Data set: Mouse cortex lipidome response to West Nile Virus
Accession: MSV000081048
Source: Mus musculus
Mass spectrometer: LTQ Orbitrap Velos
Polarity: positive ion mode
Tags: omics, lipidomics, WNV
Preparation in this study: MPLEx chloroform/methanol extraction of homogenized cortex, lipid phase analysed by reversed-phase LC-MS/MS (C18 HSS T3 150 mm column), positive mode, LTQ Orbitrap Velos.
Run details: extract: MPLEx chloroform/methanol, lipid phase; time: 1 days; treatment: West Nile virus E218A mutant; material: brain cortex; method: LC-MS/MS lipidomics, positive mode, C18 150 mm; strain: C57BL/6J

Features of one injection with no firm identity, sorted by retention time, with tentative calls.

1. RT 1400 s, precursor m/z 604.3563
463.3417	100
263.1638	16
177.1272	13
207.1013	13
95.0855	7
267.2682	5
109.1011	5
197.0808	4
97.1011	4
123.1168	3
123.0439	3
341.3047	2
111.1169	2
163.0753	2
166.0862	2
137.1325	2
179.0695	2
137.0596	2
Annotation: Best ion formula, uncertain: C30H55NO9P+.

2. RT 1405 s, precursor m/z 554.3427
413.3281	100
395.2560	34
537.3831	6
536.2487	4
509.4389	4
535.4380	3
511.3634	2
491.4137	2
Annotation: Best ion formula, uncertain: C26H53NO9P+.

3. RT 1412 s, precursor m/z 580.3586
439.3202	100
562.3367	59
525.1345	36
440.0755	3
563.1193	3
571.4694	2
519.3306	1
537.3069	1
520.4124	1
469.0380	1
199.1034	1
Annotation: A weak lead: PE 23:1;O, C28H54NO9P, [M+H]+. This scan alone may not settle the call.

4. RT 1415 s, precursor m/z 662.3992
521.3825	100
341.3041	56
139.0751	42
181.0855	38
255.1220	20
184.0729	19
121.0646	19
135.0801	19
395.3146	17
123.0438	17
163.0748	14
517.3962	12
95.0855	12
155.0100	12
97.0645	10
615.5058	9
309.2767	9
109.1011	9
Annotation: Losses from the precursor: C2H8NO4P to 521.3825. Low-mass fragments fit 123.0438 C7H7O2+, 121.0646 C8H9O+, 109.1011 C8H13+, 95.0855 C7H11+.

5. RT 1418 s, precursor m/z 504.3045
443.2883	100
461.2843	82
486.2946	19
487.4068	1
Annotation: Likely the lipid LPE 18:0 (C23H48NO7P, [M+Na]+). This scan alone may not settle the call.

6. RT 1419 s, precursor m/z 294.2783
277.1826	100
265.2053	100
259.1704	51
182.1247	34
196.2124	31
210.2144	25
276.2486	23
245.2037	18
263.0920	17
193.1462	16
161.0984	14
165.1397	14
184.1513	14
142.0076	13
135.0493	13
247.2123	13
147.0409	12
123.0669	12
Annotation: Best ion formula, uncertain: C19H36NO+. This scan alone may not settle the call.

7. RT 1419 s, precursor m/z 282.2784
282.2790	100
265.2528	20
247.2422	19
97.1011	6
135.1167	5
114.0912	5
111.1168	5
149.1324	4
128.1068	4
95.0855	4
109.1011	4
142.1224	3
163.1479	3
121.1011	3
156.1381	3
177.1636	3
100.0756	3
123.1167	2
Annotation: A weak lead: FA 18:1 amide, C18H35NO, [M+H]+.

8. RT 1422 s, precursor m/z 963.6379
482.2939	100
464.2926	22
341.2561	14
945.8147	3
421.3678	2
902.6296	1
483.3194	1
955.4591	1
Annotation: Ion formula C46H97N2O14P2+; adduct and structure open. This scan alone may not settle the call.

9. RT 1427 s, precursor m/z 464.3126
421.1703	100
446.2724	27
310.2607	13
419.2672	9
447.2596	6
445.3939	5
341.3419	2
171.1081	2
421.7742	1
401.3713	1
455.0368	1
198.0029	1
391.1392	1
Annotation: Ion formula C23H47NO6P+; adduct and structure open. This scan alone may not settle the call. Some main peaks are unassigned, so the spectrum may be mixed.

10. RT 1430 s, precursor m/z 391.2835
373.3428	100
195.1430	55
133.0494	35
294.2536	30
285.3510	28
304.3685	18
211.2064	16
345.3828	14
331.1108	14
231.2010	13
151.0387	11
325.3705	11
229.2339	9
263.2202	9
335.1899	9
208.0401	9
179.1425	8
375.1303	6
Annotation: Peaks explained: 211.2064 C14H27O+, 133.0494 C5H9O4+. Best ion formula, uncertain: C24H39O4+.

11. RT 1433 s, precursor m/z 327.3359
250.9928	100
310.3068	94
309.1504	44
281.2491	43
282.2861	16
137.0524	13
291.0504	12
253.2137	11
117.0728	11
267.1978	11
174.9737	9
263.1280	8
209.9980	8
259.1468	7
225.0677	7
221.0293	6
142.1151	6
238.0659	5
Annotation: Best ion formula, uncertain: C20H43N2O+. Some main peaks are unassigned, so the spectrum may be mixed.

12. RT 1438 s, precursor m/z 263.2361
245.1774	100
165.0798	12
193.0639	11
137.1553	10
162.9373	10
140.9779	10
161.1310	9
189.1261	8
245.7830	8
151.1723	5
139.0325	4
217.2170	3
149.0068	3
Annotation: Ion formula C18H31O+; adduct and structure open. This scan alone may not settle the call. Some main peaks are unassigned, so the spectrum may be mixed.

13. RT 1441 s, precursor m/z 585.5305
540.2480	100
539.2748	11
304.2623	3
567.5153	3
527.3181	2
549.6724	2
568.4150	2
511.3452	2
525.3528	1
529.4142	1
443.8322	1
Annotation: Best ion formula, uncertain: C36H70N2NaO2+. Another ion of the same compound would help confirm this. Some main peaks are unassigned, so the spectrum may be mixed.

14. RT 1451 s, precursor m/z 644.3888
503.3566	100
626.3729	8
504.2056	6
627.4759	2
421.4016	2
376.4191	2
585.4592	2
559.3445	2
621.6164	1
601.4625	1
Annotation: Best ion formula, uncertain: C33H59NO9P+. This scan alone may not settle the call.

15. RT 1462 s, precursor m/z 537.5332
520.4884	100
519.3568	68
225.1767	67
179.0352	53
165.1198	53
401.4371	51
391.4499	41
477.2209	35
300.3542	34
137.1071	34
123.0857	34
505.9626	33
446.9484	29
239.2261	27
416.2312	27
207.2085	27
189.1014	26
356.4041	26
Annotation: Reads as siloxane background ion. This scan alone may not settle the call.

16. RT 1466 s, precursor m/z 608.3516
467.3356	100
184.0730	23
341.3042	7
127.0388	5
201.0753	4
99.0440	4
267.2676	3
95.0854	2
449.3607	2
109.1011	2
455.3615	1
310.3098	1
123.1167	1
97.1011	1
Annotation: Best ion formula, uncertain: C29H55NO10P+.

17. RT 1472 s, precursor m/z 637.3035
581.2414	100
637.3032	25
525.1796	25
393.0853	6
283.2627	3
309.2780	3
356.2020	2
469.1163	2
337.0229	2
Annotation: Ranked ion formulas (unconfirmed): C29H49O15+ (score 0.87, explains 100%). If right, neutral C29H48O15, [M+H]+. If C29H49O15+: fragment formulas: 581.2414 C25H41O15+, 525.1796 C21H33O15+, 393.0853 C11H21O15+. Losses from the precursor: C4H8 to 581.2414.

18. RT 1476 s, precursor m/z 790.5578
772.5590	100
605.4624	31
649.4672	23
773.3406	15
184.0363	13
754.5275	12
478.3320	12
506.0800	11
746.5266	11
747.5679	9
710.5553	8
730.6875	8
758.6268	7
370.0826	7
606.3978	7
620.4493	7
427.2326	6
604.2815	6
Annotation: Ion formula C42H81NO10P+; adduct and structure open. This scan alone may not settle the call.

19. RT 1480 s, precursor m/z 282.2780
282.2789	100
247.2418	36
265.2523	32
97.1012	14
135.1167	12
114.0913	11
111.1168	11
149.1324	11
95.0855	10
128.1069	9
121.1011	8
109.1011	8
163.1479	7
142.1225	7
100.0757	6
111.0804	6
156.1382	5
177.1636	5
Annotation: A weak lead: FA 18:1 amide, C18H35NO, [M+H]+.

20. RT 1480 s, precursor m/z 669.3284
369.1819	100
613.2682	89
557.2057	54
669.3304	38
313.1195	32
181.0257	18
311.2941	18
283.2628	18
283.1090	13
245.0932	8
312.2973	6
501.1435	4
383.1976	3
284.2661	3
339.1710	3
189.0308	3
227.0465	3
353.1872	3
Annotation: Best ion formula, uncertain: C34H55O9P2+. The call may need more than this one scan.

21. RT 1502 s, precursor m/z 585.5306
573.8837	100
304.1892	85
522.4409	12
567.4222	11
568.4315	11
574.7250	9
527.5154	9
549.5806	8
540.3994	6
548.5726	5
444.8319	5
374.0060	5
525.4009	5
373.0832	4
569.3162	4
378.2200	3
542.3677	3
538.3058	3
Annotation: Ion formula C36H70N2NaO2+; adduct and structure open. Another ion of the same compound would help confirm this.

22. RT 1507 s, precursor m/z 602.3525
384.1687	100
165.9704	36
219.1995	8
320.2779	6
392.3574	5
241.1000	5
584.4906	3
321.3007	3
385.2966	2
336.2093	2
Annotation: Likely Cn1c(=O)n(Cc2cc(C(C)(C)C)c(O)c(C(C)(C)C)c2)c(=O)n(Cc2cc(C(C)(C)C)c(O)c(C(C)(C)C)c2)c1=O (C34H49N3O5, [M+Na]+). Class: Benzene and substituted derivatives. This scan alone may not settle the call.
Chance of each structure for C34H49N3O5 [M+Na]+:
Cn1c(=O)n(Cc2cc(C(C)(C)C)c(O)c(C(C)(C)C)c2)c(=O)n(Cc2cc(C(C)(C)C)c(O)c(C(C)(C)C)c2)c1=O, p=0.73
none of these, p=0.27

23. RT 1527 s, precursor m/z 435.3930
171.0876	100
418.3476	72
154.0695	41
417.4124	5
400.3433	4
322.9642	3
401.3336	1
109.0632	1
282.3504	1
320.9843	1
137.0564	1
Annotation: Best ion formula, uncertain: C27H51N2O2+. This scan alone may not settle the call. Some main peaks are unassigned, so the spectrum may be mixed.

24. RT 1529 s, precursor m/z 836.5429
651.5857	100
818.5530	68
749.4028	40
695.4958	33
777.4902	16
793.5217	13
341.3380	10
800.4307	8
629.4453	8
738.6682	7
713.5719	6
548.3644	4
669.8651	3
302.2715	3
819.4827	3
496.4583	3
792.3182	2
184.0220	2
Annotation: Ion formula C46H79NO10P+; adduct and structure open. This scan alone may not settle the call.

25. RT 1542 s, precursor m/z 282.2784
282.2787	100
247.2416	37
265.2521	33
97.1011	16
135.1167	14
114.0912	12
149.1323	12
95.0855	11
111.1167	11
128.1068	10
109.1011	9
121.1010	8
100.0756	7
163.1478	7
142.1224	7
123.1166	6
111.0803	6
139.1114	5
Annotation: Peaks explained: 265.2521 C18H33O+, 247.2416 C18H31+, 135.1167 C10H15+, 97.1011 C7H13+. A weak lead: FA 18:1 amide, C18H35NO, [M+H]+.
